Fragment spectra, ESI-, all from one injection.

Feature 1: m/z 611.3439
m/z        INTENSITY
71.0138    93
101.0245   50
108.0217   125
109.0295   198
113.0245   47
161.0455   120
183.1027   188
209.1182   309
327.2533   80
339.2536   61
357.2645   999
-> Ion formula probably C32H51O11-. Energy setting: 27.5.
Peak formulas, by exact mass: 71.0138 C3H3O2- | 101.0245 C4H5O3- | 108.0217 C6H4O2-• | 109.0295 C6H5O2- | 113.0245 C5H5O3- | 161.0455 C6H9O5- | 183.1027 C10H15O3- | 209.1182 C12H17O3- | 327.2533 C19H35O4- | 339.2536 C20H35O4- | 357.2645 C20H37O5-

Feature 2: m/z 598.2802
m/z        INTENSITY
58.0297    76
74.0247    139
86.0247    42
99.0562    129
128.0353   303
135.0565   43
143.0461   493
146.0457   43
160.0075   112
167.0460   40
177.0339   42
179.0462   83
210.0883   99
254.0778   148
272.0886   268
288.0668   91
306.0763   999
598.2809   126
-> Ion C28H44N3O9S-, likely [M-H]- of C28H45N3O9S; structure open. Class: Carboxylic acids and derivatives. Energy setting: 27.5.
Peak formulas, by exact mass: 58.0297 C2H4NO- | 74.0247 C2H4NO2- | 86.0247 C3H4NO2- | 99.0562 C4H7N2O- | 128.0353 C5H6NO3- | 135.0565 C7H7N2O- | 143.0461 C5H7N2O3- | 146.0457 C5H8NO4- | 160.0075 C5H6NO3S- | 167.0460 C7H7N2O3- | 179.0462 C8H7N2O3- | 210.0883 C9H12N3O3- | 254.0778 C10H12N3O5- | 272.0886 C10H14N3O6- | 598.2809 precursor

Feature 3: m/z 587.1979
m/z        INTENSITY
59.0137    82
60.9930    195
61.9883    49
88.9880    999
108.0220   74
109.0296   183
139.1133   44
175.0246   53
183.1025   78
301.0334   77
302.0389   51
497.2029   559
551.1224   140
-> Ion formula probably C26H35O15-. Energy setting: 27.5.
Peak formulas, by exact mass: 59.0137 C2H3O2- | 60.9930 CHO3- | 88.9880 C2HO4- | 109.0296 C6H5O2- | 139.1133 C9H15O- | 175.0246 C6H7O6- | 183.1025 C10H15O3- | 497.2029 C24H33O11- loss of C2H2O4

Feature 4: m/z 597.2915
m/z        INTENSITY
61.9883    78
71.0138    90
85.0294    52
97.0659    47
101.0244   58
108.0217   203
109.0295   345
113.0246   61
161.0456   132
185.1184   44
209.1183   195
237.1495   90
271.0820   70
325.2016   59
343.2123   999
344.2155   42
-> Ion formula probably C30H45O12-. Energy setting: 27.5.
Peak formulas, by exact mass: 71.0138 C3H3O2- | 85.0294 C4H5O2- | 97.0659 C6H9O- | 101.0244 C4H5O3- | 108.0217 C6H4O2-• | 109.0295 C6H5O2- | 113.0246 C5H5O3- | 161.0456 C6H9O5- | 185.1184 C10H17O3- | 209.1183 C12H17O3- | 237.1495 C14H21O3- | 271.0820 C12H15O7- | 325.2016 C18H29O5- | 343.2123 C18H31O6-

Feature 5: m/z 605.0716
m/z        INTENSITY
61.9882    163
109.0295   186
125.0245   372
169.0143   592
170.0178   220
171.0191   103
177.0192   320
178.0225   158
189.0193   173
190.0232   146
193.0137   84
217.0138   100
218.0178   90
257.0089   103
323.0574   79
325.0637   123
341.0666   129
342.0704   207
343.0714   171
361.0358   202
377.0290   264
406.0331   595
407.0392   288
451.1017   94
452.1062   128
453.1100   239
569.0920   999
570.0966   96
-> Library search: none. No confident formula. Fragments with one fitting formula: 125.0245 C6H5O3-, 109.0295 C6H5O2-. Energy setting: 27.5.

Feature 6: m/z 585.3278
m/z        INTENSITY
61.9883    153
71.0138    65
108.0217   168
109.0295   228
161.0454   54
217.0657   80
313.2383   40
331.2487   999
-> Ion formula probably C30H49O11-. Energy setting: 27.5.
Peak formulas, by exact mass: 71.0138 C3H3O2- | 108.0217 C6H4O2-• | 109.0295 C6H5O2- | 161.0454 C6H9O5- | 217.0657 C16H9O- | 313.2383 C18H33O4- | 331.2487 C18H35O5-

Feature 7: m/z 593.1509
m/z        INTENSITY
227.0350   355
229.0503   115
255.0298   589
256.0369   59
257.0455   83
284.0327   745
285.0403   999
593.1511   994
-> Tentatively kaempferol-3-O-rutinoside, CC1OC(OCC2OC(Oc3c(-c4ccc(O)cc4)oc4cc(O)cc(O)c4c3=O)C(O)C(O)C2O)C(O)C(O)C1O or a related isomer (C27H30O15, [M-H]-). Class: Flavonoids. Energy setting: 27.5.
Possible structures for C27H30O15 [M-H]- (probability): kaempferol-3-O-rutinoside, CC1OC(OCC2OC(Oc3c(-c4ccc(O)cc4)oc4cc(O)cc(O)c4c3=O)C(O)C(O)C2O)C(O)C(O)C1O: 67% | Kaempferol-3-O-glucoside-3''-rhamnoside, CC1OC(OC2C(O)C(CO)OC(Oc3c(-c4ccc(O)cc4)oc4cc(O)cc(O)c4c3=O)C2O)C(O)C(O)C1O: 3% | Kaempferol-7-O-neohesperidoside, CC1OC(OC2C(Oc3c(-c4ccc(O)cc4)oc4cc(O)cc(O)c4c3=O)OC(CO)C(O)C2O)C(O)C(O)C1O: 3% | none of these: 27%
Peak formulas, by exact mass: 227.0350 C13H7O4- | 229.0503 C13H9O4- | 257.0455 C14H9O5- | 284.0327 C15H8O6-• | 285.0403 C15H9O6- | 593.1511 precursor

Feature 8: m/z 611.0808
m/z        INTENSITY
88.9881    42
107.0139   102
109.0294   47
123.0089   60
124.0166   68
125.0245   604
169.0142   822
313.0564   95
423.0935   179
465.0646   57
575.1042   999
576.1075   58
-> Ion C26H24ClO15-, likely [M+Cl]- of C26H24O15; structure open. Energy setting: 27.5.
Possible structures for C26H24O15 [M+Cl]- (probability): 2,6-di-O-galloylarbutin, O=C(OCC1OC(Oc2ccc(O)cc2)C(OC(=O)c2cc(O)c(O)c(O)c2)C(O)C1O)c1cc(O)c(O)c(O)c1: 8% | O=C(OC1C(Oc2ccc(O)cc2)OC(CO)C(O)C1OC(=O)c1cc(O)c(O)c(O)c1)c1cc(O)c(O)c(O)c1: 3% | none of these: 89%
Peak formulas, by exact mass: 88.9881 C2HO4- | 109.0294 C6H5O2- | 125.0245 C6H5O3- | 169.0142 C7H5O5- | 313.0564 C13H13O9- | 423.0935 C19H19O11- | 575.1042 C26H23O15- loss of HCl

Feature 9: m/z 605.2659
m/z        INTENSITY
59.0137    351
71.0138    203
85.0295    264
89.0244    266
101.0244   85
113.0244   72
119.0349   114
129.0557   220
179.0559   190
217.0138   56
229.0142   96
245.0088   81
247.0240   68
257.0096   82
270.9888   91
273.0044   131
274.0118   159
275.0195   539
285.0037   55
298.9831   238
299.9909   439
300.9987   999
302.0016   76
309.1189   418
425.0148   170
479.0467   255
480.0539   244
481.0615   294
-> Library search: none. No confident formula. Fragments with one fitting formula: 129.0557 C6H9O3-, 119.0349 C4H7O4-, 113.0244 C5H5O3-, 101.0244 C4H5O3-, 89.0244 C3H5O3-, 85.0295 C4H5O2-, 71.0138 C3H3O2-, 59.0137 C2H3O2-. Possible markers: 89.0244 (lactate). Energy setting: 27.5.

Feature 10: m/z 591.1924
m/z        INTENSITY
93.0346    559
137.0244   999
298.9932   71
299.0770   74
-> Ion formula probably C25H35O16-. Energy setting: 27.5.
Peak formulas, by exact mass: 93.0346 C6H5O- | 137.0244 C7H5O3- | 299.0770 C13H15O8-

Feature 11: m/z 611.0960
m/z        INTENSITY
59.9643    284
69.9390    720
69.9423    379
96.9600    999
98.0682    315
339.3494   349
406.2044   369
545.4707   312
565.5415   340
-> Reads as inorganic or metal-containing ion. Energy setting: 27.5.

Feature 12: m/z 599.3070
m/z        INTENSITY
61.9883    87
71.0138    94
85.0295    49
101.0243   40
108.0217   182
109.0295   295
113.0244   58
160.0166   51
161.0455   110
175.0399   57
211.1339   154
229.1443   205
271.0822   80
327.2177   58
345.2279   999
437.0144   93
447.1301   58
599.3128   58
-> Ion formula probably C30H47O12-. Energy setting: 27.5.
Peak formulas, by exact mass: 71.0138 C3H3O2- | 85.0295 C4H5O2- | 101.0243 C4H5O3- | 108.0217 C6H4O2-• | 109.0295 C6H5O2- | 113.0244 C5H5O3- | 161.0455 C6H9O5- | 175.0399 C10H7O3- | 211.1339 C12H19O3- | 229.1443 C12H21O4- | 271.0822 C12H15O7- | 327.2177 C18H31O5- | 345.2279 C18H33O6- | 599.3128 precursor

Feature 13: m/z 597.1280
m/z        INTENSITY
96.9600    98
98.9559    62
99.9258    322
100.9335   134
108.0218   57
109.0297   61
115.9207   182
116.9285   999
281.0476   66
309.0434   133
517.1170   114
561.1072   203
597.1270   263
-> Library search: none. No confident formula. Mass differences fit 2 H2O to 561.1072. Fragments with one fitting formula: 109.0297 C6H5O2-. Energy setting: 27.5.

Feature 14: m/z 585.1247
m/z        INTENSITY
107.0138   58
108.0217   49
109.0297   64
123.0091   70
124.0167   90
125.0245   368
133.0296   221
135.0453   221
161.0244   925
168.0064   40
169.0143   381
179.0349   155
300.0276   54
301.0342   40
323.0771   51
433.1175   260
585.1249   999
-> Ion C28H25O14-, likely [M-H]- of C28H26O14; structure open. Energy setting: 27.5.
Peak formulas, by exact mass: 109.0297 C6H5O2- | 125.0245 C6H5O3- | 133.0296 C8H5O2- | 135.0453 C8H7O2- | 161.0244 C9H5O3- | 169.0143 C7H5O5- | 179.0349 C9H7O4- | 323.0771 C15H15O8- | 585.1249 precursor

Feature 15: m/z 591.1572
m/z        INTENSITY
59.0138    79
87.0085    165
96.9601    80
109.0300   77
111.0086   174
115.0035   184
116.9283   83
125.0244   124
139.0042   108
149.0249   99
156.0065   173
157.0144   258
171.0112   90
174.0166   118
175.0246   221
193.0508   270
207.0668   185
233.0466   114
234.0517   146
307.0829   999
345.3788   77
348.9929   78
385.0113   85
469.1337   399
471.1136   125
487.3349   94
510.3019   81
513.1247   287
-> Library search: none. Ranked ion formulas (unconfirmed): C18H32N4O16P- 0.15. Fragments with one fitting formula: 157.0144 C6H5O5-, 125.0244 C6H5O3-, 115.0035 C4H3O4-, 111.0086 C5H3O3-, 109.0300 C6H5O2-, 87.0085 C3H3O3-, 59.0138 C2H3O2-. Energy setting: 27.5.

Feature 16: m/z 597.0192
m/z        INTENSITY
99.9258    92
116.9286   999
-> Reads as inorganic or metal-containing ion. Energy setting: 27.5.

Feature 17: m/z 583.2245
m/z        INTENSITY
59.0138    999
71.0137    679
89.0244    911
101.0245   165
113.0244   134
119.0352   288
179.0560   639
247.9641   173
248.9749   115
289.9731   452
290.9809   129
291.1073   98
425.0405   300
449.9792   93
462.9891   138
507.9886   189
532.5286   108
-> Ion C24H39O16-, likely [M+HCOO]- of C23H38O14; structure open. Energy setting: 27.5.
Peak formulas, by exact mass: 59.0138 C2H3O2- | 71.0137 C3H3O2- | 89.0244 C3H5O3- | 101.0245 C4H5O3- | 113.0244 C5H5O3- | 119.0352 C4H7O4- | 179.0560 C6H11O6-

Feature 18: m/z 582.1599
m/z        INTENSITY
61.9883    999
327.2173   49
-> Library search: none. Ranked ion formulas (unconfirmed): C22H33NO15P- 0.86. Energy setting: 27.5.

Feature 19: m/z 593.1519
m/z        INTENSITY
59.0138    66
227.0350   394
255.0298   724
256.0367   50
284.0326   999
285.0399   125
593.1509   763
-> Tentatively kaempferol-3-O-rutinoside, CC1OC(OCC2OC(Oc3c(-c4ccc(O)cc4)oc4cc(O)cc(O)c4c3=O)C(O)C(O)C2O)C(O)C(O)C1O or a related isomer (C27H30O15, [M-H]-). Class: Flavonoids. Energy setting: 27.5.
Possible structures for C27H30O15 [M-H]- (probability): kaempferol-3-O-rutinoside, CC1OC(OCC2OC(Oc3c(-c4ccc(O)cc4)oc4cc(O)cc(O)c4c3=O)C(O)C(O)C2O)C(O)C(O)C1O: 65% | Kaempferol-3-O-glucoside-3''-rhamnoside, CC1OC(OC2C(O)C(CO)OC(Oc3c(-c4ccc(O)cc4)oc4cc(O)cc(O)c4c3=O)C2O)C(O)C(O)C1O: 3% | Kaempferol-7-O-neohesperidoside, CC1OC(OC2C(Oc3c(-c4ccc(O)cc4)oc4cc(O)cc(O)c4c3=O)OC(CO)C(O)C2O)C(O)C(O)C1O: 3% | none of these: 29%
Peak formulas, by exact mass: 59.0138 C2H3O2- | 227.0350 C13H7O4- | 284.0326 C15H8O6-• | 285.0399 C15H9O6- | 593.1509 precursor

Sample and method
Source given for the study: Bergenia purpurascens
Instrument: Q Exactive
Data set: Reference metabolome of Bergenia purpurascens, several tissues, redundant spectra removed
